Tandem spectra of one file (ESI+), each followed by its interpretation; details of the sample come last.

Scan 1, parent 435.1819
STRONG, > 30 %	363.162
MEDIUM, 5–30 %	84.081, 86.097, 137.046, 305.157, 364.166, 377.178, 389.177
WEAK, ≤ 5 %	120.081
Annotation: Tentative formulas, best first: C24H24FN4O3+, score 0.17. Fragments with one fitting formula: 86.097 C5H12N+, 84.081 C5H10N+. It comes off at 2.3 min.

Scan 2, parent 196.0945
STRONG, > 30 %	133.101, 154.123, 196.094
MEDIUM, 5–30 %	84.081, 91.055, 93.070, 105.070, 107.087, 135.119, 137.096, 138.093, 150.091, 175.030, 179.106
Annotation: Composition C8H15NNaO3+; not identified further. This ion alone may not settle the call. It comes off at 2.3 min.

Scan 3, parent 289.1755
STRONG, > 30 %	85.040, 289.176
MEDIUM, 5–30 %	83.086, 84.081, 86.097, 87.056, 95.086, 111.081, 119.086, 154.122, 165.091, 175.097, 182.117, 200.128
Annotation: Tentative formulas, best first: C13H25N2O5+, score 0.60. If right, neutral C13H24N2O5, [M+H]+. If C13H25N2O5+: fragments: 200.128 C10H18NO3+, 182.117 C10H16NO2+, 175.097 C8H15O4+, 165.091 C10H13O2+, 154.122 C9H16NO+, 119.086 C9H11+, 111.081 C7H11O+, 95.086 C7H11+, 87.056 C3H7N2O+, 86.097 C5H12N+, 85.040 C3H5N2O+, 84.081 C5H10N+, 83.086 C6H11+. Precursor loses C8H13NO5 to 86.097. It comes off at 2.3 min.

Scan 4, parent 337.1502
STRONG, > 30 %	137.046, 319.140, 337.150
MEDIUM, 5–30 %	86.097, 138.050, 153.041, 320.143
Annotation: Tentative composition C15H21N4O5+. It comes off at 2.3 min.
Annotated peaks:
86.097 = C5H12N+
137.046 = C5H5N4O+
153.041 = C5H5N4O2+
319.140 = C15H19N4O4+
337.150 = C15H21N4O5+ precursor

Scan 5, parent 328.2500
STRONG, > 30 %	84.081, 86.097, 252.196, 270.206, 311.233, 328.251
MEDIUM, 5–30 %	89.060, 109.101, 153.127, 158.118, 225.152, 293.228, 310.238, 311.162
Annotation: Fragments with one fitting formula: 109.101 C8H13+, 89.060 C4H9O2+, 86.097 C5H12N+, 84.081 C5H10N+. It comes off at 2.4 min.

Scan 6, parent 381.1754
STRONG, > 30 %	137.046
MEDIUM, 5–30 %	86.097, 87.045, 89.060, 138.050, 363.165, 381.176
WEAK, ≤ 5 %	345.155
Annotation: Tentative formulas, best first: C17H25N4O6+, score 0.14. Fragments with one fitting formula: 89.060 C4H9O2+, 87.045 C4H7O2+, 86.097 C5H12N+. It comes off at 2.4 min.

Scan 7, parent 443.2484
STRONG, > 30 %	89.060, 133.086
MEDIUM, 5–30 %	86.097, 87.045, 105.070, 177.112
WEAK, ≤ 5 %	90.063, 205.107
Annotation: Fragments with one fitting formula: 105.070 C8H9+, 89.060 C4H9O2+, 87.045 C4H7O2+, 86.097 C5H12N+. It comes off at 2.4 min.

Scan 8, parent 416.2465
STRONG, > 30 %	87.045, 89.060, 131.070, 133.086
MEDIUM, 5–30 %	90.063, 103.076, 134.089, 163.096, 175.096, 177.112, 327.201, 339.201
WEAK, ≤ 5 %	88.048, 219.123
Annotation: Ion C17H38NO10+, likely [M+NH4]+ of C17H34O10; structure open. It comes off at 2.4 min.
Annotated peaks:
87.045 = C4H7O2+
89.060 = C4H9O2+
103.076 = C5H11O2+
131.070 = C6H11O3+
133.086 = C6H13O3+
163.096 = C7H15O4+
175.096 = C8H15O4+
177.112 = C8H17O4+
219.123 = C10H19O5+
327.201 = C14H31O8+
339.201 = C15H31O8+
Structure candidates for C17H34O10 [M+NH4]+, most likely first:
COC(=O)COCCOCCOCCOCCOCCOCCOCCO, p=0.23
O=C(O)CCOCCOCCOCCOCCOCCOCCOCCO, p=0.20
other, p=0.57

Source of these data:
Species: Homo sapiens
Instrument: Q Exactive
Preparation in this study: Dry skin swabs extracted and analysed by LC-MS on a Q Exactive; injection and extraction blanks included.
Time: 16 days since placement
Material: skin swab, left hip (dry swab)
Clinical group: post rupture
Study: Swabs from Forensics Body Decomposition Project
